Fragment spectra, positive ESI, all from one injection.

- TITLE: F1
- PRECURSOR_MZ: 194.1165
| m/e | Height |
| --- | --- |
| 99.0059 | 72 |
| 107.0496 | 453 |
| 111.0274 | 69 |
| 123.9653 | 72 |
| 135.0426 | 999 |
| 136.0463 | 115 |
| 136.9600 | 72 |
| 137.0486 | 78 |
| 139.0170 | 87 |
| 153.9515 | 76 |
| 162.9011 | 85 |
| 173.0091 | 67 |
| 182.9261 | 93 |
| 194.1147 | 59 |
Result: Ion formula C11H16NO2+; adduct and structure open. This scan alone may not settle the call. tR 0.9 min.

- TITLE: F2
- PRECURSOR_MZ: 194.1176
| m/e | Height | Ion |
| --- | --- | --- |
| 79.9490 | 82 |  |
| 86.9577 | 178 |  |
| 90.9036 | 79 |  |
| 107.0500 | 624 | C7H7O+ loss of C4H9NO |
| 108.0522 | 208 |  |
| 110.0602 | 134 | C6H8NO+ loss of C5H8O |
| 129.9466 | 77 |  |
| 135.0434 | 999 | C8H7O2+ loss of C3H9N |
| 140.9559 | 142 |  |
| 141.1440 | 115 |  |
| 143.0024 | 120 |  |
| 168.9228 | 137 |  |
| 170.9142 | 93 |  |
| 194.1212 | 101 |  |
Result: Ion formula C11H16NO2+; adduct and structure open. This scan alone may not settle the call. tR 1.9 min.

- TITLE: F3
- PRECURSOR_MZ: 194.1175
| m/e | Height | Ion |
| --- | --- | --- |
| 83.9420 | 42 |  |
| 105.0410 | 61 |  |
| 107.0484 | 658 | C7H7O+ loss of C4H9NO |
| 108.0490 | 24 |  |
| 118.9240 | 34 |  |
| 118.9445 | 34 |  |
| 124.1058 | 26 |  |
| 132.9226 | 22 |  |
| 135.0444 | 999 | C8H7O2+ loss of C3H9N |
| 135.1731 | 26 |  |
| 136.0484 | 65 |  |
| 136.9564 | 33 |  |
| 150.0682 | 29 |  |
| 194.1198 | 102 | C11H16NO2+ precursor |
Result: Ion formula C11H16NO2+; adduct and structure open. This scan alone may not settle the call. tR 2.2 min.

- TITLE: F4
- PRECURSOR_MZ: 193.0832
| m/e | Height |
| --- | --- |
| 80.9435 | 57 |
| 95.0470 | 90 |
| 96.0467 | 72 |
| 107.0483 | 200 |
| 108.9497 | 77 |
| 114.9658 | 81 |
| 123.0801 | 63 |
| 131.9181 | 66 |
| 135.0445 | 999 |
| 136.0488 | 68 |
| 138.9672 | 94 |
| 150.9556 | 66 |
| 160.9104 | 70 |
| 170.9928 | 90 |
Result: C9H14NaO3+; most likely C9H14O3 as [M+Na]+. No structure assigned. tR 2.5 min.

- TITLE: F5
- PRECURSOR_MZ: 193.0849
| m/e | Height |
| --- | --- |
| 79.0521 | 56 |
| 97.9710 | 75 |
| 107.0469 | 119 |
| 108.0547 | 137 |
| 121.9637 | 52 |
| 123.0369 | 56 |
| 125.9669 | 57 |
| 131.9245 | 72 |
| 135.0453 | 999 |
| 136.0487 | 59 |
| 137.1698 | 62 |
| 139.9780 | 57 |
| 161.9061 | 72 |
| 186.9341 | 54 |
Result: Ion formula C11H13O3+; adduct and structure open. This scan alone may not settle the call. tR 2.6 min.

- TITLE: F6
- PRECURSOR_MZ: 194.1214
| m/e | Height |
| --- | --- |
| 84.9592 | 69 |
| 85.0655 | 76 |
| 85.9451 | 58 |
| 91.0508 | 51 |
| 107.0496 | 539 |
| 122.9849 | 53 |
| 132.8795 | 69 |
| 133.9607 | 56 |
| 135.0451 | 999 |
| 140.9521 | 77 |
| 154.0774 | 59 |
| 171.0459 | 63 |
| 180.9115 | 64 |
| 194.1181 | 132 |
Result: No confident formula. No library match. tR 3.1 min.

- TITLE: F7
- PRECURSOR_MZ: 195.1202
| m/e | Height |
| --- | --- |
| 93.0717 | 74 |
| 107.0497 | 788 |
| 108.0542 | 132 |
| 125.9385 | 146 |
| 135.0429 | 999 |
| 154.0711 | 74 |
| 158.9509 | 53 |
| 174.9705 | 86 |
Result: Tentative composition C11H16NO2+. What was isolated is the M+1 isotope of that ion. tR 3.2 min.

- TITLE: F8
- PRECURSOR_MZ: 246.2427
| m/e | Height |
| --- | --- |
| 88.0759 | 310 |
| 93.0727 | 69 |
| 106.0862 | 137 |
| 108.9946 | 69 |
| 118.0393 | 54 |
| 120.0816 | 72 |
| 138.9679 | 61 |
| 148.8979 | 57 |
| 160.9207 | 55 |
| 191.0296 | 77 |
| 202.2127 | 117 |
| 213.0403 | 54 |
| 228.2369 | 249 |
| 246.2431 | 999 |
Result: C14H32NO2+; most likely C14H31NO2 as [M+H]+. No structure assigned. tR 3.6 min.

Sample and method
MS platform: maXis
This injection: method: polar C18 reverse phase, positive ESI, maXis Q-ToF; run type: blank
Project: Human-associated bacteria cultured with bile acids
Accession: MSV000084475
